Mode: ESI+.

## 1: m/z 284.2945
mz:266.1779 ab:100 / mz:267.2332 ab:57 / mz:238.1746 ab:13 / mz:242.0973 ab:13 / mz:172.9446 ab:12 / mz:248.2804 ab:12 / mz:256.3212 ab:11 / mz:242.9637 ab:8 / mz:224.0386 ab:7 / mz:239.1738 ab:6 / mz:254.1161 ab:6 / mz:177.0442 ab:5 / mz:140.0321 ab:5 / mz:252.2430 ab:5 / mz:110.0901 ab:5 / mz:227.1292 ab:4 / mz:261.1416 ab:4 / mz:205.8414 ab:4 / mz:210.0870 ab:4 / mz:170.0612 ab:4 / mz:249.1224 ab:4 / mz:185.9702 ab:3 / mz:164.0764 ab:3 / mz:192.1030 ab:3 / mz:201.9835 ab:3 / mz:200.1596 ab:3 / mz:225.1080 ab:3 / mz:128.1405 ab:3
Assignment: Tentative composition C18H38NO+. Some main peaks are unassigned, so the spectrum may be mixed. It comes off at 264 s.

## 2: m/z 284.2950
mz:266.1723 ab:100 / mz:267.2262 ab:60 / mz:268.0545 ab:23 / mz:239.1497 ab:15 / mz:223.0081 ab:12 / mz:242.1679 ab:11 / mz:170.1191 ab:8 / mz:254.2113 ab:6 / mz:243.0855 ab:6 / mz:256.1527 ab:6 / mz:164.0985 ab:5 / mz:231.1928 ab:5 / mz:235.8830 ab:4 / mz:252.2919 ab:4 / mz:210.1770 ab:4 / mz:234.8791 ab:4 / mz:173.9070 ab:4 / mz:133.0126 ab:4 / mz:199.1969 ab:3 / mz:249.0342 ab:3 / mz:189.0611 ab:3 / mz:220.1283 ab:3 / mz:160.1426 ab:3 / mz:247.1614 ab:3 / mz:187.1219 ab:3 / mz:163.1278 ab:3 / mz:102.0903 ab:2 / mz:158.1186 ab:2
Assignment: Tentative composition C18H38NO+. Some main peaks are unassigned, so the spectrum may be mixed. It comes off at 440 s.

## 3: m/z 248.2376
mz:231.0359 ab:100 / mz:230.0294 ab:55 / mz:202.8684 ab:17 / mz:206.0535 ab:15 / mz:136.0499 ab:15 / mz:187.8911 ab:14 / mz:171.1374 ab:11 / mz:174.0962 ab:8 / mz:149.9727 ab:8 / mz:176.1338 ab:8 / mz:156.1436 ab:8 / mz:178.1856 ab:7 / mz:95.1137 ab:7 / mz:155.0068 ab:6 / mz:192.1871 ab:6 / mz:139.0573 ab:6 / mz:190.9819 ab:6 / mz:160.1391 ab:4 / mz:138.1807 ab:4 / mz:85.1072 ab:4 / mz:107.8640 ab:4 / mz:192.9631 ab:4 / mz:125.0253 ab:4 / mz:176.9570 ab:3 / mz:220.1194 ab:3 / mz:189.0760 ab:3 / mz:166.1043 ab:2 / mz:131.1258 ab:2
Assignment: Ion formula C17H30N+; adduct and structure open. A better scan would help confirm this. Some main peaks are unassigned, so the spectrum may be mixed. It comes off at 412 s.

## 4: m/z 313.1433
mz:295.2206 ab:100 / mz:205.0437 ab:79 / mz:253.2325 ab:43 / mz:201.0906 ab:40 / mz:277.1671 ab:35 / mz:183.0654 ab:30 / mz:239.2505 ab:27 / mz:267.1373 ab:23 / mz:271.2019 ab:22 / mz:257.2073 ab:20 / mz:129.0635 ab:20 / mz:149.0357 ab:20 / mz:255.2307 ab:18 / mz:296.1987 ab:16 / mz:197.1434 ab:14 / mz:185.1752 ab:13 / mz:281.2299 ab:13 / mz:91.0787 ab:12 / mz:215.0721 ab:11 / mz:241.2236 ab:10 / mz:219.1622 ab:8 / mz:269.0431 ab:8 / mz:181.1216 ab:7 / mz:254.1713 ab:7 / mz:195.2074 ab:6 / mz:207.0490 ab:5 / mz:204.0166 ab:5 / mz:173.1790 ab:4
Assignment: Tentative composition C19H21O4+. Some main peaks are unassigned, so the spectrum may be mixed. It comes off at 263 s.

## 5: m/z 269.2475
mz:269.2469 ab:100 precursor / mz:251.2000 ab:33 / mz:95.0856 ab:14 C7H11+ loss of C10H22O2 / mz:109.1011 ab:14 C8H13+ loss of C9H20O2 / mz:253.0970 ab:13 / mz:233.2254 ab:13 C17H29+ loss of 2 H2O / mz:184.8888 ab:13 / mz:135.1168 ab:9 C10H15+ loss of C7H18O2 / mz:123.1169 ab:9 C9H15+ loss of C8H18O2 / mz:149.1326 ab:9 / mz:251.2366 ab:8 C17H31O+ loss of H2O / mz:121.1011 ab:8 C9H13+ loss of C8H20O2 / mz:137.1324 ab:7 C10H17+ loss of C7H16O2 / mz:97.1014 ab:7 C7H13+ loss of C10H20O2 / mz:128.9535 ab:7 / mz:233.1897 ab:6 / mz:223.2054 ab:6 C15H27O+ loss of C2H6O / mz:163.1481 ab:5 / mz:227.1423 ab:5 / mz:134.0597 ab:5 / mz:205.1945 ab:5 C15H25+ loss of C2H8O2 / mz:107.0860 ab:4 C8H11+ loss of C9H22O2 / mz:251.1449 ab:4 / mz:191.1794 ab:4 C14H23+ loss of C3H10O2 / mz:215.1781 ab:4 / mz:229.9241 ab:4 / mz:155.1423 ab:3 C10H19O+ loss of C7H14O / mz:233.1535 ab:3
Assignment: Ion formula C17H33O2+; adduct and structure open. It comes off at 325 s.

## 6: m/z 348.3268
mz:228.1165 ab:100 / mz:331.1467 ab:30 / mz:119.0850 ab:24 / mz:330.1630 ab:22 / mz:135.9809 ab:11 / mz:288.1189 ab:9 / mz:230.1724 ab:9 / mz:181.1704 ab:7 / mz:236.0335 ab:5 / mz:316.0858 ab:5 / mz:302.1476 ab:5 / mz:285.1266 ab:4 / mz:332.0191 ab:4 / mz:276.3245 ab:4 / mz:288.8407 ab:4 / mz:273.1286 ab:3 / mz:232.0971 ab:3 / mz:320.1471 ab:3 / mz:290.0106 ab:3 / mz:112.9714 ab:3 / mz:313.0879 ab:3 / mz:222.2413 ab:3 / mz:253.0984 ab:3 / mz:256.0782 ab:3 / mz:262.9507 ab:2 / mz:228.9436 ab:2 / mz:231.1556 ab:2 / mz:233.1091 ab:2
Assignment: Ion formula C23H42NO+; adduct and structure open. A better scan would help confirm this. It comes off at 405 s.

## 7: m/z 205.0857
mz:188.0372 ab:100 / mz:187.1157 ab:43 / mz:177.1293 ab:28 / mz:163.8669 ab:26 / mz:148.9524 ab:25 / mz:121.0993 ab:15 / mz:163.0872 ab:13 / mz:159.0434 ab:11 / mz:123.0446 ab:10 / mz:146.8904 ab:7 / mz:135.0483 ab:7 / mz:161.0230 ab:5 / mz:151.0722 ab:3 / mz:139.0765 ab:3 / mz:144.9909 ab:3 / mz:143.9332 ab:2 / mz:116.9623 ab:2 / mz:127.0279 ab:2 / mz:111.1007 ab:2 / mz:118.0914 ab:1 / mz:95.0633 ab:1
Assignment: Neutral losses: C2H6O to 159.0434. By mass alone: 123.0446 C7H7O2+. No confident formula. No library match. It comes off at 256 s.

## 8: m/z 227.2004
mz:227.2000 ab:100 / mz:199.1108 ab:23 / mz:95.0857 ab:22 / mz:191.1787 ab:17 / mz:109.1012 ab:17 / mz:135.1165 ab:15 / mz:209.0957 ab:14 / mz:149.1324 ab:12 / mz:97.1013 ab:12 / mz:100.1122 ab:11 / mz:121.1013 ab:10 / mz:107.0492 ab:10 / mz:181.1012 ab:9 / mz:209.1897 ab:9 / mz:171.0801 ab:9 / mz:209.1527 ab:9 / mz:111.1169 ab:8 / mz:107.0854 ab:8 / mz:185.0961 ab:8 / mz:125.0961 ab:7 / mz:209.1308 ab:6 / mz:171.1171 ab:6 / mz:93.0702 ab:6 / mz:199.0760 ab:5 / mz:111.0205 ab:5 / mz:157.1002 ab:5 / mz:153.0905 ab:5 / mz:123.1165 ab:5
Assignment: Ion C14H27O2+, likely [M+H]+ of C14H26O2; structure open. It comes off at 422 s.

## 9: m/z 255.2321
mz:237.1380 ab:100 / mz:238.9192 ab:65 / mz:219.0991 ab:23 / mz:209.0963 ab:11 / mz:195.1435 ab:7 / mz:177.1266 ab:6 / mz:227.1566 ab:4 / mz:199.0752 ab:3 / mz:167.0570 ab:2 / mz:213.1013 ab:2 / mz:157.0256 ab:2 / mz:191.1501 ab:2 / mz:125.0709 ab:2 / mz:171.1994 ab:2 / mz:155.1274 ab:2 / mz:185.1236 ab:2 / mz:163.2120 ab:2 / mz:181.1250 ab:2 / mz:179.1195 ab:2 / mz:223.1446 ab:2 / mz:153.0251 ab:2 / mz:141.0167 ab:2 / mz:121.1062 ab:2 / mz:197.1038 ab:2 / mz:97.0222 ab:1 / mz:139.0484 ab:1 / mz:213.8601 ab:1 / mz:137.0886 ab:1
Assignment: Tentative composition C16H31O2+. Some main peaks are unassigned, so the spectrum may be mixed. It comes off at 411 s.

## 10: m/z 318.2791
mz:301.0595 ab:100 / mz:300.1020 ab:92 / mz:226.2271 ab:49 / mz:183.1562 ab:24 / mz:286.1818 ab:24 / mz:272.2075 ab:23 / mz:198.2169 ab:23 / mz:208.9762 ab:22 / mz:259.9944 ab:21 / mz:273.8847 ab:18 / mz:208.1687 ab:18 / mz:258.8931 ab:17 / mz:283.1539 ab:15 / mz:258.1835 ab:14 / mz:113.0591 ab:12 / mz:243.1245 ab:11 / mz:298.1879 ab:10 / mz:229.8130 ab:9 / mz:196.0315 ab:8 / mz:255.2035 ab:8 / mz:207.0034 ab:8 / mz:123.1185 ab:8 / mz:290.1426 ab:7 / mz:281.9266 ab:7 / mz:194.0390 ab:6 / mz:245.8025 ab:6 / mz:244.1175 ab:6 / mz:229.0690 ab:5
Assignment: Tentative composition C21H36NO+. It comes off at 384 s.

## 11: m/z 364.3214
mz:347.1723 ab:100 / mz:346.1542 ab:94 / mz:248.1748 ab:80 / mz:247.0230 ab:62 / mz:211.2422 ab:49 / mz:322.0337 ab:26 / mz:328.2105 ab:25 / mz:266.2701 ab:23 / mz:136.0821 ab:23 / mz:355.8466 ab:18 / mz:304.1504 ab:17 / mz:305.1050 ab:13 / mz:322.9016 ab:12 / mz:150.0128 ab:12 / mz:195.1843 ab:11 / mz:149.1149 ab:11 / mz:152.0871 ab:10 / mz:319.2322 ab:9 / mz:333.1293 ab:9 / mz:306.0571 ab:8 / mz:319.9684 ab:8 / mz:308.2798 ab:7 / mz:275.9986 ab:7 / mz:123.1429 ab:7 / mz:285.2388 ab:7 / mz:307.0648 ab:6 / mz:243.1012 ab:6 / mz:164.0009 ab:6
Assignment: Tentative composition C23H42NO2+. It comes off at 419 s.

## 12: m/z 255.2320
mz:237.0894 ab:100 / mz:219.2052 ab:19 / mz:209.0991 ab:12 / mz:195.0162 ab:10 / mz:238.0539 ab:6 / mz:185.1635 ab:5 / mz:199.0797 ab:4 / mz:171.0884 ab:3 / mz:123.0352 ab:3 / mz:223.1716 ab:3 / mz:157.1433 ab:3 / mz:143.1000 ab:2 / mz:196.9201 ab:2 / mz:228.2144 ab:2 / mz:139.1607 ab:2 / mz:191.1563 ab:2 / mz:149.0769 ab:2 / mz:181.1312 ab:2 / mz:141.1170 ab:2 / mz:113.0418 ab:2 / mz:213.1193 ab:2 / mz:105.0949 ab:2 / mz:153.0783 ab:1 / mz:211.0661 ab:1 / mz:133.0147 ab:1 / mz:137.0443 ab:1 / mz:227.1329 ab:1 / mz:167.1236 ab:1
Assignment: Ion formula C16H31O2+; adduct and structure open. A better scan would help confirm this. Some main peaks are unassigned, so the spectrum may be mixed. It comes off at 350 s.

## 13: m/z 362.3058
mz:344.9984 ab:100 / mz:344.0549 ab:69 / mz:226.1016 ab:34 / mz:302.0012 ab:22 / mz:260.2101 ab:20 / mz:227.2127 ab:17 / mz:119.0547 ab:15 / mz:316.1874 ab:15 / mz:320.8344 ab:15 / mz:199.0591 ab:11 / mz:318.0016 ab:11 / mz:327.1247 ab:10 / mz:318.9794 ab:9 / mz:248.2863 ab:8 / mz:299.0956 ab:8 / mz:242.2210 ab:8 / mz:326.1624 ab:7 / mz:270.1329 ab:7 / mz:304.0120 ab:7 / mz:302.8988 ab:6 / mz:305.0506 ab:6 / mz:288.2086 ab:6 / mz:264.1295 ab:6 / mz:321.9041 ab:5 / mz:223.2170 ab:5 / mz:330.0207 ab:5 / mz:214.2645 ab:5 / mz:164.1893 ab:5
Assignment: Tentative composition C23H40NO2+. It comes off at 369 s.

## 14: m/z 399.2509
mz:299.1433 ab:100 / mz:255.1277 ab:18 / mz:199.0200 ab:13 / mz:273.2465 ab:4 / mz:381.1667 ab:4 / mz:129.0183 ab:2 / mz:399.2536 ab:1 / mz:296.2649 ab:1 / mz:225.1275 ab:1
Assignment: Ion formula C18H40O7P+; adduct and structure open. A better scan would help confirm this. Some main peaks are unassigned, so the spectrum may be mixed. It comes off at 303 s.

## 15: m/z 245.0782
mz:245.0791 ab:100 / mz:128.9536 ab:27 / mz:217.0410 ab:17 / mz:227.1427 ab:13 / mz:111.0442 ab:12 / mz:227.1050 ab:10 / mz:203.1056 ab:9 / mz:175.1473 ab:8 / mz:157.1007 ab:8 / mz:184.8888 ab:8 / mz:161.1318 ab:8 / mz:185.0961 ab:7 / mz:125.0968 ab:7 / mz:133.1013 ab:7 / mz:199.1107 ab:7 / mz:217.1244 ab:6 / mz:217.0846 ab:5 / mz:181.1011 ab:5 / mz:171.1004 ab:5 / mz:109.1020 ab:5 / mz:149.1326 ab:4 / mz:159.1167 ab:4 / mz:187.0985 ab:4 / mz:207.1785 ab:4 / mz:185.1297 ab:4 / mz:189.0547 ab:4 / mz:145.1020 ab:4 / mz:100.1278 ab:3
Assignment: By mass alone: 133.1013 C10H13+, 111.0442 C6H7O2+. No confident formula. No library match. It comes off at 315 s.

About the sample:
Source: Homo sapiens
MS platform: LTQ Orbitrap Velos
Preparation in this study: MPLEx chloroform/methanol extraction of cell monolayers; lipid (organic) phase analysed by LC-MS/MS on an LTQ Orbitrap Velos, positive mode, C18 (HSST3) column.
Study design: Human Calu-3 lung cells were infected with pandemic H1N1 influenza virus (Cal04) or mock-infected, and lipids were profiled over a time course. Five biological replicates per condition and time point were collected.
Time: 0 h
Material: cultured lung cells, lipid extract
Method: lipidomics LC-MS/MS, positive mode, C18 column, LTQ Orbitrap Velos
Strain: Calu-3
Extract: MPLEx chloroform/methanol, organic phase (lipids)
Treatment: pandemic H1N1 influenza virus (Cal04)
Project: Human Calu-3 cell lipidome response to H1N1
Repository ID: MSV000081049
